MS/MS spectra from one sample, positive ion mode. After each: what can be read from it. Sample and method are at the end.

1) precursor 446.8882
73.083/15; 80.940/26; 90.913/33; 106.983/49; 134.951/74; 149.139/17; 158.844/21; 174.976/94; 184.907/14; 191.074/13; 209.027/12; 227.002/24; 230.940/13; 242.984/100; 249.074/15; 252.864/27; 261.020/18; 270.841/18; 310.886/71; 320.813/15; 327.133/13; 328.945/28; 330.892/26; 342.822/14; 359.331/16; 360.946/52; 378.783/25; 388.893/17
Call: Likely inorganic or metal-containing ion. Retention time: 6.8 min.

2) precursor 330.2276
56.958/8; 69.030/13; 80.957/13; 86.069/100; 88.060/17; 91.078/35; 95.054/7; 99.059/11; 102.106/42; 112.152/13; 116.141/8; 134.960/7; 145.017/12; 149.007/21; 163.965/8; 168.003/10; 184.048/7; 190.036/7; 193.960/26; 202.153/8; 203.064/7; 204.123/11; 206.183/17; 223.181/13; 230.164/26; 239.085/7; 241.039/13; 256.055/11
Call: Ion formula probably C17H32NO5+. Some main peaks are unassigned, so the spectrum may be mixed. Retention time: 6.8 min.

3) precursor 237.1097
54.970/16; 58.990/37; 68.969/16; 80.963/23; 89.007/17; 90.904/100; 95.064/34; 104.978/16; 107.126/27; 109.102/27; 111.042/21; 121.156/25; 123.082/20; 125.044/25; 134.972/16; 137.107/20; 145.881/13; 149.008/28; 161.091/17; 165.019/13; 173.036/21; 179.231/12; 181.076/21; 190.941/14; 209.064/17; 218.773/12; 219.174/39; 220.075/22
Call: No confident formula. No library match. Retention time: 6.8 min.

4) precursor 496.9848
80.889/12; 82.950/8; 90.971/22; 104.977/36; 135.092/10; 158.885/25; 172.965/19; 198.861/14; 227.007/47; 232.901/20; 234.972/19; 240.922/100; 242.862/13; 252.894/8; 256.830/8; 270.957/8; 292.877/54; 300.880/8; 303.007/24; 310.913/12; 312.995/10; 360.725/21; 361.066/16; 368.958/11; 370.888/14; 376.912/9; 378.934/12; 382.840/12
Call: Likely inorganic or metal-containing ion. Retention time: 6.8 min.

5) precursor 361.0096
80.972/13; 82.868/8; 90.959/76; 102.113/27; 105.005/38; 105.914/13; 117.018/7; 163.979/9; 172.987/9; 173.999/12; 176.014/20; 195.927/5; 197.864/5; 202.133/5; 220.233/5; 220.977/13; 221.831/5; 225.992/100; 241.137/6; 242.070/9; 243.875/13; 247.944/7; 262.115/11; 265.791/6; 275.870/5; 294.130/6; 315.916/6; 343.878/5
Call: Likely inorganic or metal-containing ion. This scan alone may not settle the call. Retention time: 6.8 min.

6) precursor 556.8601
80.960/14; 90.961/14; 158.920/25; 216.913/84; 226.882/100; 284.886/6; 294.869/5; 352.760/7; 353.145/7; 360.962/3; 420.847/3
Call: Likely inorganic or metal-containing ion. Retention time: 6.8 min.

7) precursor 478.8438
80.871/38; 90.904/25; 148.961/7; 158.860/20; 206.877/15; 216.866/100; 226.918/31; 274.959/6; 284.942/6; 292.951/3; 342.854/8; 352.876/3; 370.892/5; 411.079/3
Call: Likely inorganic or metal-containing ion. Retention time: 6.8 min.

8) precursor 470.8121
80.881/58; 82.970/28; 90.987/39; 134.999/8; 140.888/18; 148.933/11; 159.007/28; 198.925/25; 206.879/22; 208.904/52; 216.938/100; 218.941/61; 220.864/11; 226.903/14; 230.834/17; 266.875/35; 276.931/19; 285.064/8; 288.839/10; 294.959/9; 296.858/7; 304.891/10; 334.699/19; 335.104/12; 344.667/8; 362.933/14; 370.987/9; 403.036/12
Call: Likely inorganic or metal-containing ion. Retention time: 6.8 min.

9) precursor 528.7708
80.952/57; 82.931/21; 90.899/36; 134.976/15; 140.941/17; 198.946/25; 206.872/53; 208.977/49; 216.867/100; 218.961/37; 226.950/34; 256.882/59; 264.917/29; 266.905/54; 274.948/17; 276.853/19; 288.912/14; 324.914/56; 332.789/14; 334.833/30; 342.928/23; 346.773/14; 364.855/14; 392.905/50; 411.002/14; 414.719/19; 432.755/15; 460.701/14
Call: Likely inorganic or metal-containing ion. Retention time: 6.8 min.

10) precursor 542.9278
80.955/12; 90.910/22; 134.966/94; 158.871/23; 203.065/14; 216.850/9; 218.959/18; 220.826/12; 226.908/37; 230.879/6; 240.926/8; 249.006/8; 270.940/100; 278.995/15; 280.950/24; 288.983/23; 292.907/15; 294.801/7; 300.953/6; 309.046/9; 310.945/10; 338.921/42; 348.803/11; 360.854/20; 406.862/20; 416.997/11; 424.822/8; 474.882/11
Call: Likely inorganic or metal-containing ion. Retention time: 6.8 min.

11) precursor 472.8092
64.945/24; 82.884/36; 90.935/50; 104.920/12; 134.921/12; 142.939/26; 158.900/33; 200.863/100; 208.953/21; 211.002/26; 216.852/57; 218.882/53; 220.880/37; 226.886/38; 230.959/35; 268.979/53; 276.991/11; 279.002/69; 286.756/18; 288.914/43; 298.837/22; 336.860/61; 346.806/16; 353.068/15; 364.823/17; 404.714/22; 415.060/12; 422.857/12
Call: Likely inorganic or metal-containing ion. Retention time: 6.8 min.

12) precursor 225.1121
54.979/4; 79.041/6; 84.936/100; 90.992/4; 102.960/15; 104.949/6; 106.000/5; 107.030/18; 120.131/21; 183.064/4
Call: Ion formula C12H17O4+; adduct and structure open. This scan alone may not settle the call. Some main peaks are unassigned, so the spectrum may be mixed. Retention time: 6.8 min.

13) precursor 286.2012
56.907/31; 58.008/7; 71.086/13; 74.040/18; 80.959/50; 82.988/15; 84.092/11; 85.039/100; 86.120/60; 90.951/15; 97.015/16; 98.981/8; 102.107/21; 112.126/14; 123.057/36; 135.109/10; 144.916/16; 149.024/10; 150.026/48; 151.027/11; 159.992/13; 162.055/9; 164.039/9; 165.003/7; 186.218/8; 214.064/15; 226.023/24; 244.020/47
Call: Ion formula probably C15H28NO4+. Some main peaks are unassigned, so the spectrum may be mixed. Retention time: 6.8 min.

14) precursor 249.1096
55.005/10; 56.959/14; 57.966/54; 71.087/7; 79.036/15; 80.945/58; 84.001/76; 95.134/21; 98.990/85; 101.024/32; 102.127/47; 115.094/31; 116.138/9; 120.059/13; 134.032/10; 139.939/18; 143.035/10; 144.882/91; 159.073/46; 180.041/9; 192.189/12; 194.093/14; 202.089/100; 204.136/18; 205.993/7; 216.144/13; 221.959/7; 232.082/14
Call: Mass differences fit NH3 to 232.082. No confident formula. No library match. Retention time: 6.8 min.

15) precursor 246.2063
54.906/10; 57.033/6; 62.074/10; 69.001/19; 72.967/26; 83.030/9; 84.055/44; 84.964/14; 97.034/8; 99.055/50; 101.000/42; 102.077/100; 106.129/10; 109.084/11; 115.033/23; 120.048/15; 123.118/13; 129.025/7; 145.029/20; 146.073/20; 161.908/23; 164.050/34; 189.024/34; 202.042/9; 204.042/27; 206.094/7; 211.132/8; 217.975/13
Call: Ion formula probably C13H28NO3+. Some main peaks are unassigned, so the spectrum may be mixed. Retention time: 6.8 min.

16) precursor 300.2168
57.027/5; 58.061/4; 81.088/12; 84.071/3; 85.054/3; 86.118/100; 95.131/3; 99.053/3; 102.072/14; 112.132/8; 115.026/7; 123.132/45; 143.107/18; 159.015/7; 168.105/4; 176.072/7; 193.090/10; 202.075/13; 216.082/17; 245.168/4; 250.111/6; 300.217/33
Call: Ion formula probably C16H30NO4+. This scan alone may not settle the call. Some main peaks are unassigned, so the spectrum may be mixed. Retention time: 6.8 min.

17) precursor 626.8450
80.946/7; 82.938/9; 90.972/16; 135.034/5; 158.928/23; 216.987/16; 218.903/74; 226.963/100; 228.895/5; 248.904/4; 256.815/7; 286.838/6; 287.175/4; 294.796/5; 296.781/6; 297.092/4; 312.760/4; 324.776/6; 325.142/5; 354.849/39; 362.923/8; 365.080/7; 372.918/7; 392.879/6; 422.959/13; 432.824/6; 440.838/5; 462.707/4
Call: Likely inorganic or metal-containing ion. Retention time: 6.8 min.

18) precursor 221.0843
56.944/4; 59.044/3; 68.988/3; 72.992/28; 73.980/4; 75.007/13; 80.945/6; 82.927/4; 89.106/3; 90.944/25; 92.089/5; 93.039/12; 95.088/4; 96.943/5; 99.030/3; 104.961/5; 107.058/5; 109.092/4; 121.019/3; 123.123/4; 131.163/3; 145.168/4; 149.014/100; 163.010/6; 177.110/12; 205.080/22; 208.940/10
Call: No confident formula. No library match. Retention time: 6.8 min.

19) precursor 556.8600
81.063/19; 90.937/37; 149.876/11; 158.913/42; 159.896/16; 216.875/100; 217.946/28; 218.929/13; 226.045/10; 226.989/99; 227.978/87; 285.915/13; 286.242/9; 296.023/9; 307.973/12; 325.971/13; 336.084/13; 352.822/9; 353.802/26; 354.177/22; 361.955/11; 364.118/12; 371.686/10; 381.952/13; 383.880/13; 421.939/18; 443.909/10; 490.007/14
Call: Likely inorganic or metal-containing ion. Retention time: 6.8 min.

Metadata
Sample origin: Homo sapiens
Instrument: Orbitrap Eclipse
Run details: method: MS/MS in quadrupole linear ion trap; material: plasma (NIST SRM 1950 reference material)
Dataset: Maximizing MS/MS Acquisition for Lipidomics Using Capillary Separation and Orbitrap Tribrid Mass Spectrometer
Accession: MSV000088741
